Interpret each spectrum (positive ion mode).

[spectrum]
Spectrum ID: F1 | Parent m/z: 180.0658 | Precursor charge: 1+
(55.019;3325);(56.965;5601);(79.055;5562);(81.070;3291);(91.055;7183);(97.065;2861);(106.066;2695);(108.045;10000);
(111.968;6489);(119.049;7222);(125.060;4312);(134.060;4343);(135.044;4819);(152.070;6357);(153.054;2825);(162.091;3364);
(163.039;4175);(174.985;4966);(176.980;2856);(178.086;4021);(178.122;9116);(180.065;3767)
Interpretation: Best ion formula, uncertain: C9H10NO3+. tR 127 s.
Assigned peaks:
  180.065: C9H10NO3+ (precursor)
  163.039: C9H7O3+ (loss of NH3)
  153.054: C8H9O3+ (loss of HCN)
  152.070: C8H10NO2+ (loss of CO)
  135.044: C8H7O2+ (loss of CH3NO)
  134.060: C8H8NO+ (loss of CH2O2)
  125.060: C7H9O2+ (loss of C2HNO)
  119.049: C8H7O+ (loss of CH3NO2)
  108.045: C6H6NO+ (loss of C3H4O2)
  106.066: C7H8N+ (loss of C2H2O3)
  97.065: C6H9O+ (loss of C3HNO2)
  91.055: C7H7+ (loss of C2H3NO3)
  81.070: C6H9+ (loss of C3HNO3)
  79.055: C6H7+
  55.019: C3H3O+

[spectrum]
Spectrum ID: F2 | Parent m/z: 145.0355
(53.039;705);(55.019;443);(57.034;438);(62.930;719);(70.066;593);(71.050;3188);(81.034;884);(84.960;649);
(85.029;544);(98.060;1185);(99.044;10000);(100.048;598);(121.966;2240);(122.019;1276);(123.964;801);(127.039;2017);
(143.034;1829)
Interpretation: Reads as inorganic or metal-containing ion. This scan alone may not settle the call. tR 120 s.

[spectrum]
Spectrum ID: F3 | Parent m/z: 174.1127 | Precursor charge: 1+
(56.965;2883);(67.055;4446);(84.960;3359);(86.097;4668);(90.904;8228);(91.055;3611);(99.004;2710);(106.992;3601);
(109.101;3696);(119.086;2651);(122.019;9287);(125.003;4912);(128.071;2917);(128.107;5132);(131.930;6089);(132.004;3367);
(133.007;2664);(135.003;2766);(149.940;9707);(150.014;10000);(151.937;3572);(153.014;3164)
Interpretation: Best ion formula, uncertain: C8H16NO3+. This scan alone may not settle the call. Much of the strong signal is not assigned to this ion. tR 118 s.

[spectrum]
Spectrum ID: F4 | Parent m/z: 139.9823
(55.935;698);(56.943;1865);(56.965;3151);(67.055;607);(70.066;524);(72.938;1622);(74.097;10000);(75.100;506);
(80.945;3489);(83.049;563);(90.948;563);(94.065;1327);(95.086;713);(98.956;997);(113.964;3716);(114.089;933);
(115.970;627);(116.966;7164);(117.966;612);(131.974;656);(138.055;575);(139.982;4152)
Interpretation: Reads as inorganic or metal-containing ion. tR 127 s.

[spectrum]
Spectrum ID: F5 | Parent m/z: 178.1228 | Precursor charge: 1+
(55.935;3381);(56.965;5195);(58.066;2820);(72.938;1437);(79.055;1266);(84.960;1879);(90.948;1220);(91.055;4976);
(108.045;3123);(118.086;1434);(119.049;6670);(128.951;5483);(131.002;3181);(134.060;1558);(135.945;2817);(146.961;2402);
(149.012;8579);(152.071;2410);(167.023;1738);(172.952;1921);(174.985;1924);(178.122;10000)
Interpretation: Best ion formula, uncertain: C11H16NO+. This scan alone may not settle the call. Much of the strong signal is not assigned to this ion. tR 124 s.

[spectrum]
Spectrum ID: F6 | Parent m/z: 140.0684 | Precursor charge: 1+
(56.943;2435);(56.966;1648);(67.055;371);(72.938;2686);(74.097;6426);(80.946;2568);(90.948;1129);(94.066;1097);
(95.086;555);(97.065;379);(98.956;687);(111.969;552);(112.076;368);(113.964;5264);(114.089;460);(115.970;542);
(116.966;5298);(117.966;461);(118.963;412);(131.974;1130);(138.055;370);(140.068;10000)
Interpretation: Reads as inorganic or metal-containing ion. This scan alone may not settle the call. tR 122 s.

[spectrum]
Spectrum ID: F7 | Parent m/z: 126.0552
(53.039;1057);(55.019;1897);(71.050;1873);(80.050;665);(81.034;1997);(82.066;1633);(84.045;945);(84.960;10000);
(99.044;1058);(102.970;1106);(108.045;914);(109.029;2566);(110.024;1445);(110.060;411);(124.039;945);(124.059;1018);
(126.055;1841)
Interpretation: Best ion formula, uncertain: C6H8NO2+. tR 117 s.
Assigned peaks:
  126.055: C6H8NO2+ (precursor)
  110.024: C5H4NO2+ (loss of CH4)
  109.029: C6H5O2+ (loss of NH3)
  108.045: C6H6NO+ (loss of H2O)
  99.044: C5H7O2+ (loss of HCN)
  84.045: C4H6NO+ (loss of C2H2O)
  82.066: C5H8N+ (loss of CO2)
  81.034: C5H5O+ (loss of CH3NO)
  80.050: C5H6N+ (loss of CH2O2)
  71.050: C4H7O+ (loss of C2HNO)
  55.019: C3H3O+ (loss of C3H5NO)
  53.039: C4H5+ (loss of C2H3NO2)

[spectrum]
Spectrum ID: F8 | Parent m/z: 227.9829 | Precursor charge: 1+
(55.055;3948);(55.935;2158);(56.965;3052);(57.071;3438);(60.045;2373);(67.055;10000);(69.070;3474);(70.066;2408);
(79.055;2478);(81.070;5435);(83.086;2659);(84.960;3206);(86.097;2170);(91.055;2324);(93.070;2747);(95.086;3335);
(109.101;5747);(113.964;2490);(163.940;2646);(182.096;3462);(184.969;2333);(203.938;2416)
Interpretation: Reads as iron adduct ion (FeC6H8N2O4+). This scan alone may not settle the call. tR 124 s.

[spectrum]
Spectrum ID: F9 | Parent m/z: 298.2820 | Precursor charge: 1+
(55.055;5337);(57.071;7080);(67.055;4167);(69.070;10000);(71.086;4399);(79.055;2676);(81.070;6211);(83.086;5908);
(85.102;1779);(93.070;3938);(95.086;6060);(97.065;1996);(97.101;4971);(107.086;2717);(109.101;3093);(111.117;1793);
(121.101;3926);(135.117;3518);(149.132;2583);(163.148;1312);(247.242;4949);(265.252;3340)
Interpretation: Best ion formula, uncertain: C19H37O2+. What was isolated is the M+1 isotope of that ion. tR 123 s.

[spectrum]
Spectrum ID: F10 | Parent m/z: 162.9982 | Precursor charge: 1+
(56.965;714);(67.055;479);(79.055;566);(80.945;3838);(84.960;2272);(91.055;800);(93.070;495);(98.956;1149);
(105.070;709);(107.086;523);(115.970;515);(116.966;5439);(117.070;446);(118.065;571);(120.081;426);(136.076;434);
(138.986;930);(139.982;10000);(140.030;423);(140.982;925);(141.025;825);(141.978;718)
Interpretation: Reads as inorganic or metal-containing ion. tR 126 s.

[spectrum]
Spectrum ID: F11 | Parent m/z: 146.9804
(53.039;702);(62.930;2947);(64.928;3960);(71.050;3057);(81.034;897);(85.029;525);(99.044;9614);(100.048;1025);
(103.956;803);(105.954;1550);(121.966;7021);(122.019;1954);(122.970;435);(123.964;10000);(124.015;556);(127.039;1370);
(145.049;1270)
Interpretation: Reads as inorganic or metal-containing ion. This scan alone may not settle the call. tR 124 s.

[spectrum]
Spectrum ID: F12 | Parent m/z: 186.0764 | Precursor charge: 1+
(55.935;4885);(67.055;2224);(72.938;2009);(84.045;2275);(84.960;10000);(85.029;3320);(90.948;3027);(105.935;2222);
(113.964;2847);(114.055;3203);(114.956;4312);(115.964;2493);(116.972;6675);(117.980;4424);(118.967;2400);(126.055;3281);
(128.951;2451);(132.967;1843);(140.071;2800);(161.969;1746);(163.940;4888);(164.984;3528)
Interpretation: Best ion formula, uncertain: C8H12NO4+. This scan alone may not settle the call. Much of the strong signal is not assigned to this ion. tR 117 s.

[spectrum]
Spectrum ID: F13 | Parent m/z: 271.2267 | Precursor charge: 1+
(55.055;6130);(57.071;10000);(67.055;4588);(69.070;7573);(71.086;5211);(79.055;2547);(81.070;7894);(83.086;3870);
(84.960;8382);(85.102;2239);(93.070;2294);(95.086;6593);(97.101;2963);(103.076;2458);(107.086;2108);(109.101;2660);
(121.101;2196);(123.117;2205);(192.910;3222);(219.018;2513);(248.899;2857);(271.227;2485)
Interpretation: Small ions: 123.117 C9H15+, 109.101 C8H13+, 103.076 C5H11O2+, 97.101 C7H13+, 95.086 C7H11+, 85.102 C6H13+, 83.086 C6H11+, 81.070 C6H9+, 71.086 C5H11+, 69.070 C5H9+, 67.055 C5H7+. tR 124 s.

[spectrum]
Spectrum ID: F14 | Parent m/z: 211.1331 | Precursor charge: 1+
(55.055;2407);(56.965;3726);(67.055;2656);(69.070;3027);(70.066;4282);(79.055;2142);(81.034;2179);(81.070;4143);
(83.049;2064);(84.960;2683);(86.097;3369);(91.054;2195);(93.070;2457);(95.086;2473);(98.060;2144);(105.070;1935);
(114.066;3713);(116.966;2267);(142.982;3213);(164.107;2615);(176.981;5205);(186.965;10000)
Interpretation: Small ions: 105.070 C8H9+, 95.086 C7H11+, 93.070 C7H9+, 91.054 C7H7+, 86.097 C5H12N+, 83.049 C5H7O+, 81.070 C6H9+, 81.034 C5H5O+, 79.055 C6H7+, 69.070 C5H9+. tR 126 s.

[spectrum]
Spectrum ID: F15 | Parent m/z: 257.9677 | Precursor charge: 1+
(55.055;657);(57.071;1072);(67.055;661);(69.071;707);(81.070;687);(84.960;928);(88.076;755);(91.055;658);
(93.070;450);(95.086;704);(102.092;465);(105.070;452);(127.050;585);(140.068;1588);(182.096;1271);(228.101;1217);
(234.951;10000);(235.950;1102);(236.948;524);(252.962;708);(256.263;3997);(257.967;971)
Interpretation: Not annotated. tR 121 s.

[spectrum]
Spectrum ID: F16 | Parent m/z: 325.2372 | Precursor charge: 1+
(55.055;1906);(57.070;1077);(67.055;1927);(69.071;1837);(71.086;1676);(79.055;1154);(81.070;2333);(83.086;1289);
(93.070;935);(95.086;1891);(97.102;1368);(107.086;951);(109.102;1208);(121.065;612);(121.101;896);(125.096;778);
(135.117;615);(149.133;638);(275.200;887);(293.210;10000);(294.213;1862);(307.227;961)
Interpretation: The ion is C19H33O4+. tR 125 s.
Assigned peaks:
  307.227: C19H31O3+ (loss of H2O)
  275.200: C18H27O2+ (loss of CH6O2)
  149.133: C11H17+
  135.117: C10H15+
  125.096: C8H13O+
  121.101: C9H13+
  121.065: C8H9O+
  109.102: C8H13+
  107.086: C8H11+
  97.102: C7H13+
  95.086: C7H11+
  93.070: C7H9+
  83.086: C6H11+
  81.070: C6H9+
  79.055: C6H7+
  71.086: C5H11+
  69.071: C5H9+
  67.055: C5H7+
  57.070: C4H9+
  55.055: C4H7+

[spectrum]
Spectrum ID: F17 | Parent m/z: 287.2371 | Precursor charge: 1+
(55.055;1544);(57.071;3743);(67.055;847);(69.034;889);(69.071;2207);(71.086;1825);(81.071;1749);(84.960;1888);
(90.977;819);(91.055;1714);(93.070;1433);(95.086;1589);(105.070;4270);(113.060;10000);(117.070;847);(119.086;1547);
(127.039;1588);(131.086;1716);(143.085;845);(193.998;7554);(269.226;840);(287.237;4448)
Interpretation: The ion is C20H31O+. tR 117 s.
Assigned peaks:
  287.237: C20H31O+ (precursor)
  143.085: C11H11+
  131.086: C10H11+
  119.086: C9H11+
  117.070: C9H9+
  105.070: C8H9+
  95.086: C7H11+
  93.070: C7H9+
  91.055: C7H7+
  81.071: C6H9+
  71.086: C5H11+
  69.071: C5H9+
  69.034: C4H5O+
  67.055: C5H7+
  57.071: C4H9+
  55.055: C4H7+

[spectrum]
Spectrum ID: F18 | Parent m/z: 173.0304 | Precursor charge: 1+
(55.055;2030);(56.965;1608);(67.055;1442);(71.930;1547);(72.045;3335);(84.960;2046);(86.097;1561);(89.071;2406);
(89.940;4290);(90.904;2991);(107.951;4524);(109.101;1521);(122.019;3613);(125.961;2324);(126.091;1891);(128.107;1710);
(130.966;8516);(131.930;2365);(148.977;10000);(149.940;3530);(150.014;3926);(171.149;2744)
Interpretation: Reads as inorganic or metal-containing ion. tR 118 s.

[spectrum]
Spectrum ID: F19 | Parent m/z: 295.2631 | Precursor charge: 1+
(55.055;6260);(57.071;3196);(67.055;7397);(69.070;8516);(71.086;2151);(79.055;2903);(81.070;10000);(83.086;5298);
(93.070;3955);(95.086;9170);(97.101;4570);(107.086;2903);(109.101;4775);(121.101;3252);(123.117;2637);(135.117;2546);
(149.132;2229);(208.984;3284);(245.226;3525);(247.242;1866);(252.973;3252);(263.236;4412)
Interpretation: Tentatively the lipid FA 18:1;O methyl ester (C19H36O3, [M+H-H2O]+). tR 120 s.
Assigned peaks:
  149.132: C11H17+
  135.117: C10H15+
  123.117: C9H15+
  121.101: C9H13+
  109.101: C8H13+
  107.086: C8H11+
  97.101: C7H13+
  95.086: C7H11+
  93.070: C7H9+
  83.086: C6H11+
  81.070: C6H9+
  79.055: C6H7+
  71.086: C5H11+
  69.070: C5H9+
  67.055: C5H7+
  57.071: C4H9+
  55.055: C4H7+

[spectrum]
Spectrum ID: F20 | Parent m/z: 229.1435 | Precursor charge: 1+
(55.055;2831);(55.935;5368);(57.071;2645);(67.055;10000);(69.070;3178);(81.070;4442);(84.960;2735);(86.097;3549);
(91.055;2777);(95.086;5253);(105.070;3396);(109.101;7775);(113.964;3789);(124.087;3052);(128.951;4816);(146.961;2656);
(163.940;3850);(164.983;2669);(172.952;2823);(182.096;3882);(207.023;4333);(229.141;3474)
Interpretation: Small ions: 124.087 C6H10N3+, 109.101 C8H13+, 95.086 C7H11+, 86.097 C5H12N+, 81.070 C6H9+, 69.070 C5H9+, 67.055 C5H7+. tR 127 s.

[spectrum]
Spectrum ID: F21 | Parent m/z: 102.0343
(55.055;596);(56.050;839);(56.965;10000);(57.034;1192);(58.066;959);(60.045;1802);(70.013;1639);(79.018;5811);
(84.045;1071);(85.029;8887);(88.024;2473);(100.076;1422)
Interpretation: Unknown. tR 119 s.

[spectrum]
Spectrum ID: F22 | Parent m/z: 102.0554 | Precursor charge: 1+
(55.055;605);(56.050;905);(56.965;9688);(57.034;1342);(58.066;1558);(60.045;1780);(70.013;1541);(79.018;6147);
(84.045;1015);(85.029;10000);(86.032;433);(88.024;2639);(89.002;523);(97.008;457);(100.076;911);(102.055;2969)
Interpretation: Neutral losses: NH3 to 85.029, C2H2O to 60.045, CO2 to 58.066, CH3NO to 57.034. Small ions: 85.029 C4H5O2+, 84.045 C4H6NO+. tR 118 s.

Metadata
Acquired on: Q Exactive Plus
Study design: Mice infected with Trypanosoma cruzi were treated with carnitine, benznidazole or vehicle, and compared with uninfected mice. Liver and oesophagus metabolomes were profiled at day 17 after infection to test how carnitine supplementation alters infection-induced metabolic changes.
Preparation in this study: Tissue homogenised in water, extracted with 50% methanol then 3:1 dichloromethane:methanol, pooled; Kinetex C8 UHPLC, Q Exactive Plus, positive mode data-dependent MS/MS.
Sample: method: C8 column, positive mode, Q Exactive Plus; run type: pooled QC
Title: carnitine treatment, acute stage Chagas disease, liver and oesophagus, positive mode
